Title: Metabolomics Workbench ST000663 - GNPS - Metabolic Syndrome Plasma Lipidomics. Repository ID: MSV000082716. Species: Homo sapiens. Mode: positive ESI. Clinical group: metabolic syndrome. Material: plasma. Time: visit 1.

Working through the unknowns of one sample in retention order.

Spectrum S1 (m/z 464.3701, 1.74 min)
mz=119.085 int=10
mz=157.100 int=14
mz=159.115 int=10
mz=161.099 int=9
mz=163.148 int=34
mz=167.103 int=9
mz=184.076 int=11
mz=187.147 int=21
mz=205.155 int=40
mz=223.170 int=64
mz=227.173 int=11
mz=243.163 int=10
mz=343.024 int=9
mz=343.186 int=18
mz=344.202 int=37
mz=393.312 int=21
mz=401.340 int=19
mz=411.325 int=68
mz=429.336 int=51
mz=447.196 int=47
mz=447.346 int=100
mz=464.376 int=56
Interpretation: Ion C28H50NO4+, likely [M+NH4]+ of C28H46O4; structure open. Estimated probability 0.74.
Annotated peaks: 119.085: C9H11+; 157.100: C12H13+; 163.148: C12H19+; 184.076: C12H10NO+; 187.147: C14H19+; 223.170: C14H23O2+; 243.163: C16H21NO+•; 393.312: C28H41O+ (H9NO3 lost); 401.340: C27H45O2+ (CH5NO2 lost); 411.325: C28H43O2+ (2 H2O + NH3 lost); 429.336: C28H45O3+ (H2O + NH3 lost); 447.346: C28H47O4+ (NH3 lost); 464.376: C28H50NO4+ (precursor)

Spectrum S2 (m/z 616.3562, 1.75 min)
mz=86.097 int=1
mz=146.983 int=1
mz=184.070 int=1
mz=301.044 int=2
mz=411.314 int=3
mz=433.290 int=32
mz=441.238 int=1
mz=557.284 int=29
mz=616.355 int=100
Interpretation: Tentatively the lipid PC 21:1;O (C29H56NO9P, [M+Na]+). Estimated probability 0.55.
Annotated peaks: 146.983: C4H4O4P+; 301.044: C10H15NaO7P+; 433.290: C24H42NaO5+ (C5H14NO4P lost); 557.284: C26H47NaO9P+ (C3H9N lost); 616.355: C29H56NNaO9P+ (precursor)

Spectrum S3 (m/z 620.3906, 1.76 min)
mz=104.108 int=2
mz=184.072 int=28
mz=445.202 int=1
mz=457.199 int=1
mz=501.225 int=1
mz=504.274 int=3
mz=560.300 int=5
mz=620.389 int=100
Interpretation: Ion formula probably C31H59NO9P+. Class: Glycerophospholipids. Estimated probability 0.89.
Annotated peaks: 104.108: C5H14NO+; 184.072: C5H15NO4P+; 504.274: C24H43NO8P+ (C7H16O lost); 620.389: C31H59NO9P+ (precursor)

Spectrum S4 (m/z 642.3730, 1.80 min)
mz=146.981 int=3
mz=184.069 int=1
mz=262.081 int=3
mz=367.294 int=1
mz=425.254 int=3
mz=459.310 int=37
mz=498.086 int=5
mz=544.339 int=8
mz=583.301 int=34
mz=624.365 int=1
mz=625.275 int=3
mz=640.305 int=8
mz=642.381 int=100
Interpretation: Precursor loses C3H9N to 583.301. Candidate ion formulas, none certain: C35H52N3O8+ (score 0.10, explains 71%). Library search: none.

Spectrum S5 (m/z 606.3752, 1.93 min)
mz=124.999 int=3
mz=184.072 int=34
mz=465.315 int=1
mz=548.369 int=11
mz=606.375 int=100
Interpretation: Tentatively the lipid PC 22:2;O (C30H56NO9P, [M+H]+). Estimated probability 0.59.
Annotated peaks: 124.999: C2H6O4P+; 184.072: C5H15NO4P+; 465.315: C27H46O4P+ (C3H11NO5 lost); 548.369: C28H55NO7P+ (C2H2O2 lost); 606.375: C30H57NO9P+ (precursor)

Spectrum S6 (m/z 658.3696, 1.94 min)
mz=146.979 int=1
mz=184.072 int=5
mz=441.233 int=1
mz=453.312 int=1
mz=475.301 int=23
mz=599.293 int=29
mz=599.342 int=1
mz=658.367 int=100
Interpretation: Ion formula probably C31H58NNaO10P+.
Annotated peaks: 599.293: C28H49NaO10P+ (C3H9N lost); 658.367: C31H58NNaO10P+ (precursor)

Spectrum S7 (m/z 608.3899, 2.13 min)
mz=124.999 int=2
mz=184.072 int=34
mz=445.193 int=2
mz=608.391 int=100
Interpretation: Tentatively the lipid PC 22:1;O (C30H58NO9P, [M+H]+). Estimated probability 0.77.
Annotated peaks: 124.999: C2H6O4P+; 184.072: C5H15NO4P+; 608.391: C30H59NO9P+ (precursor)

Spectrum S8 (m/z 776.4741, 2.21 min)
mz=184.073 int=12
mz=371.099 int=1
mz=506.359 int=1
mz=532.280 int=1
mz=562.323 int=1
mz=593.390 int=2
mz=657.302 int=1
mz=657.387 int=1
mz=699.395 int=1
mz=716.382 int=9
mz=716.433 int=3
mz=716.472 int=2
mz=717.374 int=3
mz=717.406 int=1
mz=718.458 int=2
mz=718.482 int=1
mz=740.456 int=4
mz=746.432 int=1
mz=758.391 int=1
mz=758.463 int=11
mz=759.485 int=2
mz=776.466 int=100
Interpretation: Precursor loses H2O to 758.463, 2 H2O to 740.456. No confident formula. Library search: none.
